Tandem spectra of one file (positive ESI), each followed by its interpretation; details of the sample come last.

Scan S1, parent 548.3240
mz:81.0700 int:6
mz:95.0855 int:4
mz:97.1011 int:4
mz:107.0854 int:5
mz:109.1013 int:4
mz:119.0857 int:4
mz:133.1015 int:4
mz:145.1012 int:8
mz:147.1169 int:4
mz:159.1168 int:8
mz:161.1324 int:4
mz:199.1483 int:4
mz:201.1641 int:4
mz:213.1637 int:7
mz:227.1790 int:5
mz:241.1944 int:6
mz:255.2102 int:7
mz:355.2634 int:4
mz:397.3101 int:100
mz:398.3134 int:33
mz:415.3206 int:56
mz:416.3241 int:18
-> C27H50NO8S+; most likely C27H46O8S as [M+NH4]+. No structure assigned. Elutes at 4.6 min.

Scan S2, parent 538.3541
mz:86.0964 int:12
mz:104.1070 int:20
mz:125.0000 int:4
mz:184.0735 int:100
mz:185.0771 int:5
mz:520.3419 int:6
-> Likely the lipid LPC 18:1;O (C26H52NO8P, [M+H]+). Confidence 0.90. Elutes at 4.6 min.
Fragment ions: 86.0964 C5H12N+ | 104.1070 C5H14NO+ | 184.0735 C5H15NO4P+ | 520.3419 C26H51NO7P+ loss of H2O

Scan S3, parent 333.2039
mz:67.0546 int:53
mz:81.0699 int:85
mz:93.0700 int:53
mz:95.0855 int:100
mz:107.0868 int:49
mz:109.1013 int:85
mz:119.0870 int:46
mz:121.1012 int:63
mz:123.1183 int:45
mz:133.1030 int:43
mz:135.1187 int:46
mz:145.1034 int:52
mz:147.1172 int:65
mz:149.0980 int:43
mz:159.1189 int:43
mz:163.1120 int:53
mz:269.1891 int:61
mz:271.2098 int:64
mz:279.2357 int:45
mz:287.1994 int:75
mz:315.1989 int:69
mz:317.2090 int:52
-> Mass differences fit CH2O2 to 287.1994, CH2O2 + H2O to 269.1891. Small ions: 147.1172 C11H15+, 121.1012 C9H13+, 109.1013 C8H13+, 95.0855 C7H11+, 93.0700 C7H9+, 81.0699 C6H9+, 67.0546 C5H7+. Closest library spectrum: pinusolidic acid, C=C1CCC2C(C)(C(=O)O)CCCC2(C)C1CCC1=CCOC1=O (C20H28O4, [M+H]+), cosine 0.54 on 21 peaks; too weak to name it. Elutes at 4.5 min.

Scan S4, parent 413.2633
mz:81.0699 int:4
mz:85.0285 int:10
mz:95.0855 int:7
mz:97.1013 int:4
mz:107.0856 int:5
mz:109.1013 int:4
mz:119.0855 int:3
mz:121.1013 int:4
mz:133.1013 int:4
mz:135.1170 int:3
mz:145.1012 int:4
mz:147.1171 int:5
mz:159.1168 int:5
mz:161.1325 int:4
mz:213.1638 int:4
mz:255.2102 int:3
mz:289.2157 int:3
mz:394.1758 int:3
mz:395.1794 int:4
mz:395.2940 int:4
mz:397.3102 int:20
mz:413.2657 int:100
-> The ion is C24H38NaO4+. Class: Steroids and steroid derivatives. Confidence 0.97. Elutes at 4.6 min.
Fragment ions: 81.0699 C6H9+ | 85.0285 C4H5O2+ | 95.0855 C7H11+ | 97.1013 C7H13+ | 107.0856 C8H11+ | 109.1013 C8H13+ | 119.0855 C9H11+ | 121.1013 C9H13+ | 133.1013 C10H13+ | 135.1170 C10H15+ | 145.1012 C11H13+ | 147.1171 C11H15+ | 159.1168 C12H15+ | 161.1325 C12H17+ | 213.1638 C16H21+ | 255.2102 C19H27+ | 413.2657 C24H38NaO4+ precursor

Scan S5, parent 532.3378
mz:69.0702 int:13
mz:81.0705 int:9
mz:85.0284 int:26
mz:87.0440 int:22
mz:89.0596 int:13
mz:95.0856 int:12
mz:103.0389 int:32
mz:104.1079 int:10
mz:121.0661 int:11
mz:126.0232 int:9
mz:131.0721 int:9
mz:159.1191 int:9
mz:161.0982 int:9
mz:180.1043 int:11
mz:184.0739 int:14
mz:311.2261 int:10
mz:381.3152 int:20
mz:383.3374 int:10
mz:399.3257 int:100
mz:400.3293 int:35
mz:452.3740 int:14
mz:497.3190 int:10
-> A weak lead: LPE 20:0, C25H52NO7P, [M+Na]+. This spectrum alone may not be enough to confirm it. Confidence 0.51. Elutes at 4.6 min.
Fragment ions: 69.0702 C5H9+ | 81.0705 C6H9+ | 85.0284 C4H5O2+ | 87.0440 C4H7O2+ | 95.0856 C7H11+ | 103.0389 C4H7O3+ | 104.1079 C5H14NO+ | 452.3740 C25H51NNaO4+ loss of HPO3

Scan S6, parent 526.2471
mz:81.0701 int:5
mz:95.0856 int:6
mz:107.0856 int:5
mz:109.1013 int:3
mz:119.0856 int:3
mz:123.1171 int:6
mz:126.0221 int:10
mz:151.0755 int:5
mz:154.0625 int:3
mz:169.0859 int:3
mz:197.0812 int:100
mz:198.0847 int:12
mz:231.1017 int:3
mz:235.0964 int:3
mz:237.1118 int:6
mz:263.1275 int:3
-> Small ions: 123.1171 C9H15+, 95.0856 C7H11+. Elutes at 4.7 min.

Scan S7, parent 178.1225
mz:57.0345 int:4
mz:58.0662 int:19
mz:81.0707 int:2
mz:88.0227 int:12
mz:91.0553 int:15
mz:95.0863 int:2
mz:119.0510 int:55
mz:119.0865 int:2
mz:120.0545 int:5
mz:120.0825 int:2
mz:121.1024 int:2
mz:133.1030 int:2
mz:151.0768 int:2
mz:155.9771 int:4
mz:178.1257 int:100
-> Small ions: 58.0662 C3H8N+, 57.0345 C3H5O+. Elutes at 4.6 min.

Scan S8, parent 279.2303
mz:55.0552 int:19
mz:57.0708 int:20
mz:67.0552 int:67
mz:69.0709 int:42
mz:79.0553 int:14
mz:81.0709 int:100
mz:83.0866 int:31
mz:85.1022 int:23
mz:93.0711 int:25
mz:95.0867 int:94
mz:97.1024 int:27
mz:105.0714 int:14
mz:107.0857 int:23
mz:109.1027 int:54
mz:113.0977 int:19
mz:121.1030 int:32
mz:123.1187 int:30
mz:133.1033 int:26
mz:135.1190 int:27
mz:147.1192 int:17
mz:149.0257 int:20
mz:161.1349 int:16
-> The ion is C18H31O2+. A better scan would help confirm this. Elutes at 4.6 min.

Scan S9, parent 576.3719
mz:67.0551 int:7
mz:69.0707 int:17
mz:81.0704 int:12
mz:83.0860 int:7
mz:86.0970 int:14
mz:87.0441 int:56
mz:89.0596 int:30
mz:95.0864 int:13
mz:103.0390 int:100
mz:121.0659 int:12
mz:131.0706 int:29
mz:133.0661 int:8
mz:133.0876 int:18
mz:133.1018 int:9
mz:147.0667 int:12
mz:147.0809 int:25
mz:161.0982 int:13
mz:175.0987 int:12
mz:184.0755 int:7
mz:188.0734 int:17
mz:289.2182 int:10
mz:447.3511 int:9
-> C29H54NO10+; most likely C29H50O10 as [M+NH4]+. No structure assigned. A better scan would help confirm this. Confidence 0.81. Elutes at 4.6 min.
Fragment ions: 67.0551 C5H7+ | 69.0707 C5H9+ | 81.0704 C6H9+ | 83.0860 C6H11+ | 87.0441 C4H7O2+ | 89.0596 C4H9O2+ | 95.0864 C7H11+ | 103.0390 C4H7O3+ | 131.0706 C6H11O3+ | 133.1018 C10H13+ | 147.0809 C10H11O+ | 175.0987 C11H13NO+• | 184.0755 C12H10NO+ | 289.2182 C19H29O2+

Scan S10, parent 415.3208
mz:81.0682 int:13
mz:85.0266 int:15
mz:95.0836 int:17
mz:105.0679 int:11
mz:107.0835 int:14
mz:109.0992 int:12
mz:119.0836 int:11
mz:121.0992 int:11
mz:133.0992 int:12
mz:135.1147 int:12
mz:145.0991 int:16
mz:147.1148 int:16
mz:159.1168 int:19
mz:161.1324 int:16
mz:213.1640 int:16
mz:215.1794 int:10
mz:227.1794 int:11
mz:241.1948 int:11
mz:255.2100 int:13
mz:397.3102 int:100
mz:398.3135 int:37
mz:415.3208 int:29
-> The ion is C27H43O3+. A better scan would help confirm this. Elutes at 4.5 min.

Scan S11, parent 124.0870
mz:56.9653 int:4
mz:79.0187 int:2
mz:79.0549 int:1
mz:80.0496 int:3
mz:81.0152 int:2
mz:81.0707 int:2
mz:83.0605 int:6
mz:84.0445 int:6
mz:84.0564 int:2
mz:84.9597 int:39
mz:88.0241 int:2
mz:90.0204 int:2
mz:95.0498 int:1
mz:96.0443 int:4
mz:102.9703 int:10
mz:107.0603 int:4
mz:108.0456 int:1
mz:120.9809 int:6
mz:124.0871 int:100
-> Ion formula probably C6H10N3+. This spectrum alone may not be enough to confirm it. Elutes at 4.6 min.

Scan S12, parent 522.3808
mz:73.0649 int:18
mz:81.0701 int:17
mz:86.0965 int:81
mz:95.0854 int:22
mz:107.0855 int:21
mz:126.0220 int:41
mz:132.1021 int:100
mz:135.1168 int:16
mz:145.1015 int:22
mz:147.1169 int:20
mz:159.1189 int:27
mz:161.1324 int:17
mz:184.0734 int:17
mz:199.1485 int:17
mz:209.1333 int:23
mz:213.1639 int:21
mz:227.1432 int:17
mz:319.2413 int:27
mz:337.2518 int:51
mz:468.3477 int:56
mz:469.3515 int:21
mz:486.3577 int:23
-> C30H52NO6+; most likely C30H51NO6 as [M+H]+. No structure assigned. Class: Steroids and steroid derivatives. A better scan would help confirm this. Confidence 0.85. Elutes at 4.6 min.
Chance of each structure for C30H51NO6 [M+H]+: CC(C)CC(NC(=O)CCC(C)C1CCC2C3C(O)C(O)C4CC(O)CCC4(C)C3CCC12C)C(=O)O (in silico) 0.16 | not listed 0.84
Fragment ions: 73.0649 C4H9O+ | 81.0701 C6H9+ | 86.0965 C5H12N+ | 95.0854 C7H11+ | 107.0855 C8H11+ | 132.1021 C6H14NO2+ | 135.1168 C10H15+ | 145.1015 C11H13+ | 147.1169 C11H15+ | 161.1324 C12H17+ | 184.0734 C9H12O4+• | 199.1485 C15H19+ | 209.1333 C16H17+ | 213.1639 C16H21+ | 227.1432 C16H19O+ | 468.3477 C30H46NO3+ loss of 3 H2O | 486.3577 C30H48NO4+ loss of 2 H2O

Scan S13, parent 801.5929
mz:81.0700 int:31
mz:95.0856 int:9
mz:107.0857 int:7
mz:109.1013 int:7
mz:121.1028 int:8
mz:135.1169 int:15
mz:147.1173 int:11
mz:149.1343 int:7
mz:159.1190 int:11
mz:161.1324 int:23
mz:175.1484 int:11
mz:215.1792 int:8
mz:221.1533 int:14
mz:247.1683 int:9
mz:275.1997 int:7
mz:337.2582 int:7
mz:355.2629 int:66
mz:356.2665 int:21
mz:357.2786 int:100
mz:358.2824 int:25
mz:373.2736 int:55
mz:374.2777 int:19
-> Small ions: 161.1324 C12H17+, 147.1173 C11H15+, 135.1169 C10H15+, 109.1013 C8H13+, 107.0857 C8H11+, 95.0856 C7H11+, 81.0700 C6H9+. Elutes at 4.5 min.

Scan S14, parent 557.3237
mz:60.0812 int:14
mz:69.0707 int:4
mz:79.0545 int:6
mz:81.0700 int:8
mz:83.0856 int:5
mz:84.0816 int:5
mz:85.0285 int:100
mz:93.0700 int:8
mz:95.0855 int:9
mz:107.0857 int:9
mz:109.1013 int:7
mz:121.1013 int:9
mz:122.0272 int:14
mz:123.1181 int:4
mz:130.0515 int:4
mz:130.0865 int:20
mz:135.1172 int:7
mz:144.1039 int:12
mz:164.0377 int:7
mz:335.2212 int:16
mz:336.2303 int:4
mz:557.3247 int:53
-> Small ions: 135.1172 C10H15+, 121.1013 C9H13+, 109.1013 C8H13+, 107.0857 C8H11+, 95.0855 C7H11+, 93.0700 C7H9+, 85.0285 C4H5O2+, 84.0816 C5H10N+, 81.0700 C6H9+, 79.0545 C6H7+, 60.0812 C3H10N+. Often a marker: 85.0285 (the acylcarnitine marker); isomers are possible. Elutes at 4.6 min.

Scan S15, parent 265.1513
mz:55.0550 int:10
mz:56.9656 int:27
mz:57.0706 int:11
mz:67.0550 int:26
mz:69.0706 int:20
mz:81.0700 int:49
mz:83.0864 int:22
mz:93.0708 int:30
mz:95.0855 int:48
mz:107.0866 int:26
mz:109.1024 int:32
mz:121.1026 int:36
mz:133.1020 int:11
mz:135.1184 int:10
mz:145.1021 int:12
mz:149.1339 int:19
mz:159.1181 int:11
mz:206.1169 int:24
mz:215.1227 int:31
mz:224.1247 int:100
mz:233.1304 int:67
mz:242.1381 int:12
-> Small ions: 95.0855 C7H11+, 93.0708 C7H9+, 83.0864 C6H11+, 81.0700 C6H9+, 69.0706 C5H9+, 67.0550 C5H7+, 57.0706 C4H9+, 55.0550 C4H7+. Elutes at 4.6 min.

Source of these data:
Sample origin: Mus musculus
Instrument: Q-Exactive
Study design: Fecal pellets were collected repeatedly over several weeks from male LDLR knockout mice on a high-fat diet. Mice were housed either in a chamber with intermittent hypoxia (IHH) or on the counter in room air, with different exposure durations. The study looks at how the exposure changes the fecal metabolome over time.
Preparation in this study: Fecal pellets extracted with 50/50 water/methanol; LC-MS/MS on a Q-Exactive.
Material: feces
Extract: 50/50 water/methanol
Dose: 8 weeks
Medium: high-fat diet
Treatment: room air control
Cage: 4
Latitude and longitude as deposited: 32.84 N, 117.26 W
Genotype: LDLR knockout
Setting: On counter
Time: collection 14
Title: Mouse Fecal Metabolites
